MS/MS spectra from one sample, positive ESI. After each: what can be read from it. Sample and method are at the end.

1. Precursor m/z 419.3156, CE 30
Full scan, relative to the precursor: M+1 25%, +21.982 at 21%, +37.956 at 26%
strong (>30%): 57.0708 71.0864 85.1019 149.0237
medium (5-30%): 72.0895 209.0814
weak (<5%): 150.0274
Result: C26H43O4+; most likely C26H42O4 as [M+H]+. No structure assigned. Class: Benzene and substituted derivatives. RT = 26.3 min.
Annotated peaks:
m/z 209.0814 C11H13O4+
m/z 149.0237 C8H5O3+
m/z 85.1019 C6H13+
m/z 71.0864 C5H11+
m/z 57.0708 C4H9+
Candidates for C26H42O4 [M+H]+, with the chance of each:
Diisononyl phthalate, CC(C)CCCCCCOC(=O)c1ccccc1C(=O)OCCCCCCC(C)C, p=0.30
Bis(3,5,5-trimethylhexyl) phthalate, CC(CCOC(=O)c1ccccc1C(=O)OCCC(C)CC(C)(C)C)CC(C)(C)C, p=0.05
bis(2,4-dimethylheptyl) benzene-1,2-dicarboxylate, CCCC(C)CC(C)COC(=O)c1ccccc1C(=O)OCC(C)CC(C)CCC, p=0.03
other, p=0.62

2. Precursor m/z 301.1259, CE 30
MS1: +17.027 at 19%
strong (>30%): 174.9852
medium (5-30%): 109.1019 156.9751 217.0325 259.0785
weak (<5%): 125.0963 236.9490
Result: Formula candidates: C12H22NaO7+ (69% of fragment height); C18H21O2S+ (61% of fragment height). RT = 26.4 min

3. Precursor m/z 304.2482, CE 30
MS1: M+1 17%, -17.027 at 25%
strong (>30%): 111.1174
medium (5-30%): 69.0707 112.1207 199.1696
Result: [M+NH4]+ of C16H30O4, probably 2,2,4-Trimethyl-1,3-pentadienol diisobutyrate, CC(C)C(=O)OCC(C)(C)C(OC(=O)C(C)C)C(C)C. Class: Carboxylic acids and derivatives. RT = 26.5 min.
Annotated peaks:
m/z 199.1696 C12H23O2+
m/z 111.1174 C8H15+
m/z 69.0707 C5H9+
Candidates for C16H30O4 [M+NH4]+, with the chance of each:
2,2,4-Trimethyl-1,3-pentadienol diisobutyrate, CC(C)C(=O)OCC(C)(C)C(OC(=O)C(C)C)C(C)C, p=0.87
(3-butanoyloxy-2,2,4-trimethylpentyl) butanoate, CCCC(=O)OCC(C)(C)C(OC(=O)CCC)C(C)C, p=0.04
other, p=0.09

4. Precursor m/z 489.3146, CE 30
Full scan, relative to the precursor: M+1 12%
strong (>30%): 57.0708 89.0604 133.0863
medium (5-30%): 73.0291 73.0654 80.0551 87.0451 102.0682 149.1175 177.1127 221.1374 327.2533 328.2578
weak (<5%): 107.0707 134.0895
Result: No annotation. RT = 26.7 min

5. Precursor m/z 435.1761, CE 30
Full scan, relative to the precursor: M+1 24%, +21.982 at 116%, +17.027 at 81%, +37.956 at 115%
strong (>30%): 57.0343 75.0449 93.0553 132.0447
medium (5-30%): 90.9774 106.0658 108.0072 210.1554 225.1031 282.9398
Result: Tentative composition C21H27N2O8+. RT = 26.4 min.
Annotated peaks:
m/z 225.1031 C14H13N2O+
m/z 132.0447 C8H6NO+
m/z 106.0658 C7H8N+
m/z 93.0553 C3H9O3+
m/z 75.0449 C3H7O2+
m/z 57.0343 C3H5O+
Candidates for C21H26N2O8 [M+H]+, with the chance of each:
O=C(Nc1ccc(Cc2ccc(NC(=O)OCC(O)CO)cc2)cc1)OCC(O)CO (in silico), p=0.18
other, p=0.82

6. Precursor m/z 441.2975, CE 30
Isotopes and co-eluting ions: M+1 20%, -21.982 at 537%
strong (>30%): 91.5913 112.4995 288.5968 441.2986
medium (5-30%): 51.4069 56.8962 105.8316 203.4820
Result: Ion formula C26H42NaO4+; adduct and structure open. Another ion of the same compound would help confirm this. Much of the strong signal is not assigned to this ion. RT = 26.4 min

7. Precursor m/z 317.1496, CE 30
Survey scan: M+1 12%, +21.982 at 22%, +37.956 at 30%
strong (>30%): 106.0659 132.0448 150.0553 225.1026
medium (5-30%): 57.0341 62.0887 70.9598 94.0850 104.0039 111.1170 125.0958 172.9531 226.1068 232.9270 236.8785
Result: Tentative composition C17H21N2O4+. This scan alone may not settle the call. RT = 26.5 min.
Annotated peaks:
m/z 225.1026 C14H13N2O+
m/z 150.0553 C8H8NO2+
m/z 132.0448 C8H6NO+
m/z 125.0958 C8H13O+
m/z 111.1170 C8H15+
m/z 106.0659 C7H8N+
m/z 57.0341 C3H5O+
Candidates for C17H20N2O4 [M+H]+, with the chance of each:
Nc1ccc(Cc2ccc(NC(=O)OCC(O)CO)cc2)cc1 (in silico), p=0.13
other, p=0.87

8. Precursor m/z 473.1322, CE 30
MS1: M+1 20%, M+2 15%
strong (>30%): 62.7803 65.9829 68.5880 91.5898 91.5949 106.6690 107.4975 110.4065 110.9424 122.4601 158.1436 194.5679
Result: Ion formula C21H26KN2O8+; adduct and structure open. Another ion of the same compound would help confirm this. Much of the strong signal is not assigned to this ion. RT = 26.4 min

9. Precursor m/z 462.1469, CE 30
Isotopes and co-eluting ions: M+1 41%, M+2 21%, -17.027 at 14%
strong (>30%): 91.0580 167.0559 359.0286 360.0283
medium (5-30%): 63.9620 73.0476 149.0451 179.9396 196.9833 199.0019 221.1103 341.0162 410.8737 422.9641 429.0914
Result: Reads as siloxane background ion. RT = 26.7 min

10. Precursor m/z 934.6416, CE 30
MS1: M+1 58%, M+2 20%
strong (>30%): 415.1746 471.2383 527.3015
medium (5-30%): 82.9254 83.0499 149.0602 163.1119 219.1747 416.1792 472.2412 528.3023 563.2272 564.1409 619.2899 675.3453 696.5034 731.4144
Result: Tentative composition C56H88NO10+. RT = 27.1 min

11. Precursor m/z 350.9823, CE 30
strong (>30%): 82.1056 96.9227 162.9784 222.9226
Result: Reads as inorganic or metal-containing ion. The spectrum may be mixed. RT = 26.4 min

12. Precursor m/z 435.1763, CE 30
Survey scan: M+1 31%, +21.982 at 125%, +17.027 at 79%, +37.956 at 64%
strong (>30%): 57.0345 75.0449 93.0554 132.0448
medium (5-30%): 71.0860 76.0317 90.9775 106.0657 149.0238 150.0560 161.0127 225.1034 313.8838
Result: Tentative composition C21H27N2O8+. RT = 27.0 min.
Annotated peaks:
m/z 225.1034 C14H13N2O+
m/z 150.0560 C8H8NO2+
m/z 149.0238 C8H5O3+
m/z 132.0448 C8H6NO+
m/z 106.0657 C7H8N+
m/z 93.0554 C3H9O3+
m/z 76.0317 C6H4+•
m/z 75.0449 C3H7O2+
m/z 71.0860 C5H11+
m/z 57.0345 C3H5O+
Candidates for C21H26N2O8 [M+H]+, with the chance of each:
O=C(Nc1ccc(Cc2ccc(NC(=O)OCC(O)CO)cc2)cc1)OCC(O)CO (in silico), p=0.18
other, p=0.82

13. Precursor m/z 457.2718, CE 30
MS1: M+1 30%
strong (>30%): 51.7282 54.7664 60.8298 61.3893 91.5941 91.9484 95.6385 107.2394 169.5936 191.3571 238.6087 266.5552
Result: Ion formula C26H42KO4+; adduct and structure open. Another ion of the same compound would help confirm this. RT = 26.3 min

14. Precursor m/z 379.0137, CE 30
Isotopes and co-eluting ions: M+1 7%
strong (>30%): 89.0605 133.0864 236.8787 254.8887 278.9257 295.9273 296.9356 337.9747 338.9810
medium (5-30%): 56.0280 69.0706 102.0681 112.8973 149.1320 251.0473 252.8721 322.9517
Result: Reads as inorganic or metal-containing ion. RT = 26.6 min

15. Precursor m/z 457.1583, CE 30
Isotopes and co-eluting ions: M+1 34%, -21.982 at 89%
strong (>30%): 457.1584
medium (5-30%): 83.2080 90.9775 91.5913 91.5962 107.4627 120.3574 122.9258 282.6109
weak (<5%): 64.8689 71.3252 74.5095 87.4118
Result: Ion formula C21H26N2NaO8+; adduct and structure open. Another ion of the same compound would help confirm this. RT = 26.9 min

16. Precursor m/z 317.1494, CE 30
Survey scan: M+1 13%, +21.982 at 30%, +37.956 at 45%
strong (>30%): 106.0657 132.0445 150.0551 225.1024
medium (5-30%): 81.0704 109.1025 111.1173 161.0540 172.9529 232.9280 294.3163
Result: Tentative composition C17H21N2O4+. This scan alone may not settle the call. RT = 27.1 min.
Annotated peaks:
m/z 225.1024 C14H13N2O+
m/z 150.0551 C8H8NO2+
m/z 132.0445 C8H6NO+
m/z 111.1173 C8H15+
m/z 106.0657 C7H8N+
m/z 81.0704 C6H9+
Candidates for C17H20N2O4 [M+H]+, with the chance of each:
Nc1ccc(Cc2ccc(NC(=O)OCC(O)CO)cc2)cc1 (in silico), p=0.13
other, p=0.87

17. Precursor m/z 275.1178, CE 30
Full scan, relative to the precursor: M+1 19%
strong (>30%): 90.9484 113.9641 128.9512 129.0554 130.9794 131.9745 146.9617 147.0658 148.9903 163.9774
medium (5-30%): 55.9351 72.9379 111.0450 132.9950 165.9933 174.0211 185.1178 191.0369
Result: Reads as iron adduct ion (FeC11H25NO3+). RT = 26.3 min

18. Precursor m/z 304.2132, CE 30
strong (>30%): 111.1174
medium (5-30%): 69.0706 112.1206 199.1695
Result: No annotation. The spectrum may be mixed. RT = 27.1 min

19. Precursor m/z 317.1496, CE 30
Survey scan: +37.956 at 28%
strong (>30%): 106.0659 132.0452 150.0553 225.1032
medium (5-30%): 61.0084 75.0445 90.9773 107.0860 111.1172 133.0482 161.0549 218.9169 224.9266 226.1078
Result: Tentative composition C17H21N2O4+. This scan alone may not settle the call. RT = 26.0 min.
Annotated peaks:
m/z 225.1032 C14H13N2O+
m/z 150.0553 C8H8NO2+
m/z 132.0452 C8H6NO+
m/z 111.1172 C8H15+
m/z 107.0860 C8H11+
m/z 106.0659 C7H8N+
m/z 75.0445 C3H7O2+
Candidates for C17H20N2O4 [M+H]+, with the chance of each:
Nc1ccc(Cc2ccc(NC(=O)OCC(O)CO)cc2)cc1 (in silico), p=0.13
other, p=0.87

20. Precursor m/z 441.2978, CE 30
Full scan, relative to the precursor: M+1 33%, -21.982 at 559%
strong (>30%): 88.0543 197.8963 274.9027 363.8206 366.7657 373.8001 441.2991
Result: Ion formula C26H42NaO4+; adduct and structure open. Another ion of the same compound would help confirm this. Much of the strong signal is not assigned to this ion. RT = 26.0 min

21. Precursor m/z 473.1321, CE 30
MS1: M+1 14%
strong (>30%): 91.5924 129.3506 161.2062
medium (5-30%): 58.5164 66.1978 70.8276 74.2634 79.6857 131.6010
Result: Ion formula C21H26KN2O8+; adduct and structure open. Another ion of the same compound would help confirm this. Much of the strong signal is not assigned to this ion. RT = 26.1 min

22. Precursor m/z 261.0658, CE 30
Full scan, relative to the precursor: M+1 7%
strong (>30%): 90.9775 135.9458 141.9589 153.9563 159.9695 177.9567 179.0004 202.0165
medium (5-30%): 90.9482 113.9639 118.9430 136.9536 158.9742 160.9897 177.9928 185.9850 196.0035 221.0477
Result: Reads as iron adduct ion (FeC9H19NO4+). RT = 26.8 min

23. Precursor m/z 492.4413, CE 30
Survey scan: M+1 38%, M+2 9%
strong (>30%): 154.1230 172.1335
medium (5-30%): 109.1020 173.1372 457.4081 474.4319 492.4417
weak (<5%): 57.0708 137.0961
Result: Tentative composition C31H58NO3+. RT = 26.3 min.
Annotated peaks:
m/z 492.4417 C31H58NO3+ precursor
m/z 474.4319 C31H56NO2+
m/z 172.1335 C9H18NO2+
m/z 154.1230 C9H16NO+
m/z 137.0961 C9H13O+
m/z 109.1020 C8H13+
m/z 57.0708 C4H9+

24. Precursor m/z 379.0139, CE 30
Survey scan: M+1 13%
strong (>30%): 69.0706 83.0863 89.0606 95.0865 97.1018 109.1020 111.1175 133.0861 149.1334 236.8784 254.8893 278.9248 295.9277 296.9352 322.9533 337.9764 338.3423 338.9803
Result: Reads as inorganic or metal-containing ion. This scan alone may not settle the call. RT = 26.0 min

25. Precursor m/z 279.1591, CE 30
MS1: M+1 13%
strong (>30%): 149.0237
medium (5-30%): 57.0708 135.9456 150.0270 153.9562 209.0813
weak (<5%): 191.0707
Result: C16H23O4+; most likely C16H22O4 as [M+H]+. No structure assigned. This scan alone may not settle the call. RT = 26.6 min.
Annotated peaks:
m/z 209.0813 C11H13O4+
m/z 191.0707 C11H11O3+
m/z 149.0237 C8H5O3+
m/z 57.0708 C4H9+
Candidates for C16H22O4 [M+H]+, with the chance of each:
Dibutyl phthalate, CCCCOC(=O)c1ccccc1C(=O)OCCCC, p=0.30
Diisobutyl phthalate, CC(C)COC(=O)c1ccccc1C(=O)OCC(C)C, p=0.08
other, p=0.62

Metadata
Species named by the depositors: Reticulitermes speratus
Mass spectrometer: Q Exactive
Sample: isolate: SMC_MT552; organism: Reticulitermes speratus; tissue: Soldier midgut content
